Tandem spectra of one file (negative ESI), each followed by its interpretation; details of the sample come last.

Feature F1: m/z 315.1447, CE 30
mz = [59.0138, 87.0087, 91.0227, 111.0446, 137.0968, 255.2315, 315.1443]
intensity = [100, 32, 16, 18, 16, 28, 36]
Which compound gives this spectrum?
Tentative composition C15H23O7-. A better scan would help confirm this. RT 321 s.
Fragment ions: 59.0138: C2H3O2-; 87.0087: C3H3O3-; 111.0446: C6H7O2-; 137.0968: C9H13O-; 315.1443: C15H23O7- precursor

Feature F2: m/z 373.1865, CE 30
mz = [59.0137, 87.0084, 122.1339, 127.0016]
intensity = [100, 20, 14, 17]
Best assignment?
Tentative composition C18H29O8-. RT 322 s.
Fragment ions: 59.0137: C2H3O2-; 87.0084: C3H3O3-

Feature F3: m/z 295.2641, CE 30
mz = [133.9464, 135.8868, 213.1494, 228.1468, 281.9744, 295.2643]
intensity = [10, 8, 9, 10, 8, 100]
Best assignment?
Tentative composition C19H35O2-. A better scan would help confirm this. RT 322 s.

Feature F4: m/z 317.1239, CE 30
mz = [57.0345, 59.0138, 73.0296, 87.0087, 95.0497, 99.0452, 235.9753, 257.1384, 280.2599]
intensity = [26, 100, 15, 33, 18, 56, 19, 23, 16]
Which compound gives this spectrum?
Tentative composition C14H21O8-. The spectrum may be mixed. RT 322 s.
Fragment ions: 57.0345: C3H5O-; 59.0138: C2H3O2-; 73.0296: C3H5O2-; 87.0087: C3H3O3-; 95.0497: C6H7O-; 99.0452: C5H7O2-

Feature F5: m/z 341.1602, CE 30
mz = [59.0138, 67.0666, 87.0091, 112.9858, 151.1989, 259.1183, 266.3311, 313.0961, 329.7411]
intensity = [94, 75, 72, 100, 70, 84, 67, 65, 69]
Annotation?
Tentative composition C17H25O7-. A better scan would help confirm this. Much of the strong signal is not assigned to this ion. The spectrum may be mixed. RT 322 s.

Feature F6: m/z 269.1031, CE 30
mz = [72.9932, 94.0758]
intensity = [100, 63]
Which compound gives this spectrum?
Tentative composition C13H17O6-. A better scan would help confirm this. The spectrum may be mixed. RT 322 s.
Fragment ions: 72.9932: C2HO3-

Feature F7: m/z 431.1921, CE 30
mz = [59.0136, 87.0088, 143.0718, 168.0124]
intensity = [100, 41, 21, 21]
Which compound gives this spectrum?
Tentative composition C20H31O10-. The spectrum may be mixed. RT 322 s.
Fragment ions: 59.0136: C2H3O2-; 87.0088: C3H3O3-; 143.0718: C7H11O3-

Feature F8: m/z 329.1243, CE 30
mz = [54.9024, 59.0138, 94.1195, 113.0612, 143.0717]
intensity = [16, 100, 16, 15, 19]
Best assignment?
Tentative composition C15H21O8-. A better scan would help confirm this. The spectrum may be mixed. RT 322 s.
Fragment ions: 59.0138: C2H3O2-; 113.0612: C6H9O2-; 143.0717: C7H11O3-

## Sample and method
Source: Caenorhabditis elegans
MS platform: Thermo Orbitrap ID-X Tribrid
Run details: medium: NGM plates with OP50, 51 mM NaCl; method: negative mode lipidomics, C18; time: day 1 adult; genotype: osm-8(dr170) mutant; material: whole worms (day 1 adults); chromatography: Reversed phase; Thermo Accucore Vanquish C18+ UHPLC (100 x 2.1mm, 1.5um)
Title: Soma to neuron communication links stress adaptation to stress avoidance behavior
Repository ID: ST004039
